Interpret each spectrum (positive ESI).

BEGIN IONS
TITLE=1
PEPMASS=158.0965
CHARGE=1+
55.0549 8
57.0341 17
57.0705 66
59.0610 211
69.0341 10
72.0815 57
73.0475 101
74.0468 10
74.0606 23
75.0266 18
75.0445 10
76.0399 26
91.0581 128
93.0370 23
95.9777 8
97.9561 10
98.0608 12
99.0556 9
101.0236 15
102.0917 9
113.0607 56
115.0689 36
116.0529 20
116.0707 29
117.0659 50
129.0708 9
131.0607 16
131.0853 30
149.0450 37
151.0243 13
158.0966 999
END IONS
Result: Ion formula probably C11H12N+. May be an in-source fragment. Elutes at 17 s.

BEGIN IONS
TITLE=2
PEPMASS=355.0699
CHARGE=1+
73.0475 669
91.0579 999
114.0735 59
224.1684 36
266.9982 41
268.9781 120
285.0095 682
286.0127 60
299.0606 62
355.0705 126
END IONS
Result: Likely siloxane background ion. Elutes at 17 s.

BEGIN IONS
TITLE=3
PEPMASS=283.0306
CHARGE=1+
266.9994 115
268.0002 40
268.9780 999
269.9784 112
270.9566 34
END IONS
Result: Likely inorganic or metal-containing ion. Elutes at 19 s.

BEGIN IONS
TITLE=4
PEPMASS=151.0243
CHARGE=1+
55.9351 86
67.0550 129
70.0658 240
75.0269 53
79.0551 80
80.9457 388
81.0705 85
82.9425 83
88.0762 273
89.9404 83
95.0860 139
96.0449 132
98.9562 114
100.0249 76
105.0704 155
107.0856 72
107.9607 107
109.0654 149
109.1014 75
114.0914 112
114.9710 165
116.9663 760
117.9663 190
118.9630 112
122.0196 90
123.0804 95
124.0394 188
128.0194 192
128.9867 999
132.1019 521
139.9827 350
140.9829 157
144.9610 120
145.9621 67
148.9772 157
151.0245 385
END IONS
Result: Fragments with one fitting formula: 96.0449 C5H6NO+. No formula scored well. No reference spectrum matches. Elutes at 19 s.

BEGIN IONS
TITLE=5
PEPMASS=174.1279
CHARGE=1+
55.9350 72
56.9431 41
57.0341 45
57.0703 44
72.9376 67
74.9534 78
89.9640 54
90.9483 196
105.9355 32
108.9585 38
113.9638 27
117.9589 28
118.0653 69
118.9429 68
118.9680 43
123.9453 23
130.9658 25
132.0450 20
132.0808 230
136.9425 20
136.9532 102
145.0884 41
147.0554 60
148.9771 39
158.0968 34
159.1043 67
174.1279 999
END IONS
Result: Composition C12H16N+; not identified further. Elutes at 19 s.

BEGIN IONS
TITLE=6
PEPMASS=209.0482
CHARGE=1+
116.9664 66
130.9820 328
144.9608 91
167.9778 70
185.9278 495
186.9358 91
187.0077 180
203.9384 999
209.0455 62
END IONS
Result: Likely inorganic or metal-containing ion. A better scan would help confirm this. Elutes at 19 s.

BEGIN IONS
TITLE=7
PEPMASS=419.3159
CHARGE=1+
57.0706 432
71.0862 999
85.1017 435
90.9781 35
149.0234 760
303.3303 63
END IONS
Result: C26H43O4+; most likely C26H42O4 as [M+H]+. No structure assigned. Elutes at 20 s.
Fragment ions: 57.0706: C4H9+ | 71.0862: C5H11+ | 85.1017: C6H13+ | 149.0234: C8H5O3+
Candidates for C26H42O4 [M+H]+, with the chance of each: 0.30 Diisononyl phthalate, CC(C)CCCCCCOC(=O)c1ccccc1C(=O)OCCCCCCC(C)C | 0.05 Bis(3,5,5-trimethylhexyl) phthalate, CC(CCOC(=O)c1ccccc1C(=O)OCCC(C)CC(C)(C)C)CC(C)(C)C | 0.03 bis(2,4-dimethylheptyl) benzene-1,2-dicarboxylate, CCCC(C)CC(C)COC(=O)c1ccccc1C(=O)OCC(C)CC(C)CCC | 0.62 none of these

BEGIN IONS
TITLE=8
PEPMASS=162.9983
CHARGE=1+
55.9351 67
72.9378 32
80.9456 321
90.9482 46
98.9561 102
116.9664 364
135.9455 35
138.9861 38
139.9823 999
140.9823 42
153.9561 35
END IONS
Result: Likely inorganic or metal-containing ion. Elutes at 20 s.

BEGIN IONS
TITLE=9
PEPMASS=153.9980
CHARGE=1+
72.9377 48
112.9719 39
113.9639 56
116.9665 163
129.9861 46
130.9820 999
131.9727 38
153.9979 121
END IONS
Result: Likely inorganic or metal-containing ion. Elutes at 20 s.

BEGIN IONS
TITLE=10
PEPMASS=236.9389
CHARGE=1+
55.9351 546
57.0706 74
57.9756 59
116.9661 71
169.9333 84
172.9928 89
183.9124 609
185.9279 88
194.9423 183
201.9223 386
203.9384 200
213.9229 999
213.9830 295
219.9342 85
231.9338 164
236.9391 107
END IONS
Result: Likely inorganic or metal-containing ion. Elutes at 21 s.

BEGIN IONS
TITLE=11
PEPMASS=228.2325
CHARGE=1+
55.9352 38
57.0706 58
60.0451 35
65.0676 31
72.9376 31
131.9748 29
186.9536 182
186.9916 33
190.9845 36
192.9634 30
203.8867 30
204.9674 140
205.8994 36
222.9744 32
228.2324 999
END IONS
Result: Ion formula probably C14H30NO+. Elutes at 22 s.

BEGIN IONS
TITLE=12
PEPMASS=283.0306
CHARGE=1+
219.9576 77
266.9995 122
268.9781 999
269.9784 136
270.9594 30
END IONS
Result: Likely inorganic or metal-containing ion. Elutes at 24 s.

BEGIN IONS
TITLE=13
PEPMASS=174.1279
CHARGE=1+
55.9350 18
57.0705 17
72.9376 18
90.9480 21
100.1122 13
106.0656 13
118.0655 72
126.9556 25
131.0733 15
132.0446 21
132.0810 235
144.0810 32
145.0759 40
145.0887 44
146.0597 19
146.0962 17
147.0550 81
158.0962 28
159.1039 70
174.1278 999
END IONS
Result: Tentatively 2,2,4-Trimethyl-1,2-dihydroquinoline, CC1=CC(C)(C)Nc2ccccc21 (C12H15N, [M+H]+). Elutes at 24 s.
Fragment ions: 57.0705: C4H9+ | 106.0656: C7H8N+ (C5H8 lost) | 118.0655: C8H8N+ (C4H8 lost) | 132.0810: C9H10N+ (C3H6 lost) | 144.0810: C10H10N+ (C2H6 lost) | 145.0887: C10H11N+• | 146.0962: C10H12N+ (C2H4 lost) | 158.0962: C11H12N+ (CH4 lost) | 159.1039: C11H13N+• | 174.1278: C12H16N+ (precursor)
Candidates for C12H15N [M+H]+, with the chance of each: 0.54 2,2,4-Trimethyl-1,2-dihydroquinoline, CC1=CC(C)(C)Nc2ccccc21 | 0.46 none of these

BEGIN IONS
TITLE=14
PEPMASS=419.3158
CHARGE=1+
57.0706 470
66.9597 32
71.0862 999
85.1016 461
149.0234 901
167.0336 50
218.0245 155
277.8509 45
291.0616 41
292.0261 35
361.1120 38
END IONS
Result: C26H43O4+; most likely C26H42O4 as [M+H]+. No structure assigned. Class: Benzene and substituted derivatives. Elutes at 25 s.
Fragment ions: 57.0706: C4H9+ | 71.0862: C5H11+ | 85.1016: C6H13+ | 149.0234: C8H5O3+ | 167.0336: C8H7O4+
Candidates for C26H42O4 [M+H]+, with the chance of each: 0.30 Diisononyl phthalate, CC(C)CCCCCCOC(=O)c1ccccc1C(=O)OCCCCCCC(C)C | 0.05 Bis(3,5,5-trimethylhexyl) phthalate, CC(CCOC(=O)c1ccccc1C(=O)OCCC(C)CC(C)(C)C)CC(C)(C)C | 0.03 bis(2,4-dimethylheptyl) benzene-1,2-dicarboxylate, CCCC(C)CC(C)COC(=O)c1ccccc1C(=O)OCC(C)CC(C)CCC | 0.62 none of these

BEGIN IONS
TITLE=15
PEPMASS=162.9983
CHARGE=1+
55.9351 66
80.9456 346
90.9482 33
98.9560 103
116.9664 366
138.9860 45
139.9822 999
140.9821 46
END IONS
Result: Likely inorganic or metal-containing ion. Elutes at 26 s.

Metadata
Acquired on: Q Exactive HF
Preparation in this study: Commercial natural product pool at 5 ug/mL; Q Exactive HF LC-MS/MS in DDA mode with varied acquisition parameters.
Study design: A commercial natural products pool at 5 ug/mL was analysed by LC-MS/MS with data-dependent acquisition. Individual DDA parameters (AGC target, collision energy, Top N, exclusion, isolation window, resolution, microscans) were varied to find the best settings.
Run details: method: DDA, isolation window setting 2; dose: 5 ug/mL; material: commercial natural products pool
Dataset: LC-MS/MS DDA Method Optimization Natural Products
